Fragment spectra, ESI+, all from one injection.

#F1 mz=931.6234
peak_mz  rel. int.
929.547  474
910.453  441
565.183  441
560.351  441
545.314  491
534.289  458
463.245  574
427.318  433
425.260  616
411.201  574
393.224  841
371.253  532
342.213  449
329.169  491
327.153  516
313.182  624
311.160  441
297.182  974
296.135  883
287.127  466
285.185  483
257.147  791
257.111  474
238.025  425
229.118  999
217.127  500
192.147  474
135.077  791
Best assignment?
Best ion formula, uncertain: C52H87N2O12+. Estimated probability 0.58. Observed at 8.6 min.
Peaks:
545.314 = C31H45O8+
534.289 = C25H44NO11+
342.213 = C14H32NO8+
329.169 = C15H25N2O6+
327.153 = C15H23N2O6+
311.160 = C15H23N2O5+
296.135 = C11H22NO8+
285.185 = C19H25O2+
257.147 = C12H21N2O4+
257.111 = C11H17N2O5+
229.118 = C10H17N2O4+
135.077 = C4H11N2O3+

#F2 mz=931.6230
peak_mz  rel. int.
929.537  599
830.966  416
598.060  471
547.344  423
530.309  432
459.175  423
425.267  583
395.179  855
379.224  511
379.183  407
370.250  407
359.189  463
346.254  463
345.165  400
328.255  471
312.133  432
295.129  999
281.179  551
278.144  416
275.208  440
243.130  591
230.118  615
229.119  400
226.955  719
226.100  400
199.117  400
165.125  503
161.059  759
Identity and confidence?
Best ion formula, uncertain: C52H87N2O12+. Estimated probability 0.57. Observed at 8.6 min.
Peaks:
530.309 = C30H44NO7+
346.254 = C25H32N+
295.129 = C14H19N2O5+
230.118 = C14H16NO2+
229.119 = C10H17N2O4+
165.125 = C6H17N2O3+
161.059 = C10H9O2+

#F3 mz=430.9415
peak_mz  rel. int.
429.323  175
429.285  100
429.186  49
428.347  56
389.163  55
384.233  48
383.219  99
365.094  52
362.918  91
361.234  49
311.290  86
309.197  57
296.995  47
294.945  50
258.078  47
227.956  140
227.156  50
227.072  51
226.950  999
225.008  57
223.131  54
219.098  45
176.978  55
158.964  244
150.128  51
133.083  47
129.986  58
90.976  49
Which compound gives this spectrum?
Reads as inorganic or metal-containing ion. A better scan would help confirm this. Estimated probability 0.73. Observed at 12.5 min.

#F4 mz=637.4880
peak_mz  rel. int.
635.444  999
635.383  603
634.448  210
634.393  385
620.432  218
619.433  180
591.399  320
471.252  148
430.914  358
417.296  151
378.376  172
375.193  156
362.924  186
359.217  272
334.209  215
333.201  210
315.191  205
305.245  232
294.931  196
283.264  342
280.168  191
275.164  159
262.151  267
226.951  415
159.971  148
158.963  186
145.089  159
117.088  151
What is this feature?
Best ion formula, uncertain: C39H66NaO5+. Another ion of the same compound would help confirm this. Much of the strong signal is not assigned to this ion. Observed at 10.9 min.

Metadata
Organism or sample type: Cyanobacteria
Mass spectrometer: maXis
Preparation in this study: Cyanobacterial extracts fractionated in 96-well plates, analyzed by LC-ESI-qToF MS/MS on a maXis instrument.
This injection: method: LC-ESI-qToF MS/MS, maXis
Title: Cyanobacteria
Repository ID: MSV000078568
